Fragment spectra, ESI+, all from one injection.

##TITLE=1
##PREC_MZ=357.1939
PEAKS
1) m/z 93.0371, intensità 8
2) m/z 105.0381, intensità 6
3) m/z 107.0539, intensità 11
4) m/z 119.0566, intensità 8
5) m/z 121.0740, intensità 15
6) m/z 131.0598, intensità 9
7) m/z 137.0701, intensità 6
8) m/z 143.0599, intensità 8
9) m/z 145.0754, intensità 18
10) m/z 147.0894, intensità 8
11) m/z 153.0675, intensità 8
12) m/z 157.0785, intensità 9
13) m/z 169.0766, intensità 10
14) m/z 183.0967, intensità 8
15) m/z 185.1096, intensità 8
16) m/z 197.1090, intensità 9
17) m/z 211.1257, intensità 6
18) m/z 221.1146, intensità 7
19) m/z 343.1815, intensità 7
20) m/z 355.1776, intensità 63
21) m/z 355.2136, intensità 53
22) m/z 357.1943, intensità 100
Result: Low-mass fragments fit 169.0766 C11H9N2+, 143.0599 C9H7N2+. Retention time: 2.7 min.

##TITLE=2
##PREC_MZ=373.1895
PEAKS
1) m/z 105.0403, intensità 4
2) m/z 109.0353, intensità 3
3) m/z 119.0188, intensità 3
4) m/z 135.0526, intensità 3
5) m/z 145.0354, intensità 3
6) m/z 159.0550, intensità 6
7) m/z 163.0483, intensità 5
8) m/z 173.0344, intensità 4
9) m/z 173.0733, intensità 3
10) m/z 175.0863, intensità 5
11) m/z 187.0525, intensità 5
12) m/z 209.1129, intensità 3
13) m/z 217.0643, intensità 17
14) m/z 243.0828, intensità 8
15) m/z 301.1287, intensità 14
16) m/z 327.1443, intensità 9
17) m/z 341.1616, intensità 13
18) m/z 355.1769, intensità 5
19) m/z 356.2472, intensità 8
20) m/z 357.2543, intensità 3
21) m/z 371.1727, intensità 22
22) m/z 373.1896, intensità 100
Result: Neutral losses: CH4O to 341.1616. Retention time: 2.8 min.

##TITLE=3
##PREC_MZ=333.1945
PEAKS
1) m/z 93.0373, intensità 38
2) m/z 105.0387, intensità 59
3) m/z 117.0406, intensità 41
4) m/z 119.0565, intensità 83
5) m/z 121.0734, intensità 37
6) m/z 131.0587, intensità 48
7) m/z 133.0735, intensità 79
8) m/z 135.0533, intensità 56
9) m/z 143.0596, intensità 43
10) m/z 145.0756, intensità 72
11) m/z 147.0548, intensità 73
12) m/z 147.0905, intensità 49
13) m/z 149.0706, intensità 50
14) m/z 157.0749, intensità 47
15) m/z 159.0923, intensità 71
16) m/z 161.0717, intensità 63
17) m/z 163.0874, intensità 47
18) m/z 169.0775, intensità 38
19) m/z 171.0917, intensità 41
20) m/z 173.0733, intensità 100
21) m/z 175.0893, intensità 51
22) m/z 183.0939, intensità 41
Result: Low-mass fragments fit 171.0917 C11H11N2+, 145.0756 C9H9N2+. Retention time: 2.8 min.

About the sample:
Source: Sarcophyton glaucum
Mass spectrometer: maXis
Preparation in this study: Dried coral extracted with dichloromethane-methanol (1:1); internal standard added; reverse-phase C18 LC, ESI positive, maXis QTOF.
Method: C18 reverse phase, ESI positive, maXis
Genotype: clade D
Material: soft coral tissue, dried
Latitude and longitude as deposited: 7.27 N, 134.53 E
Extract: dichloromethane-methanol (1:1)
Dataset: Sarcophyton coral samples from Palau
Keywords: coral
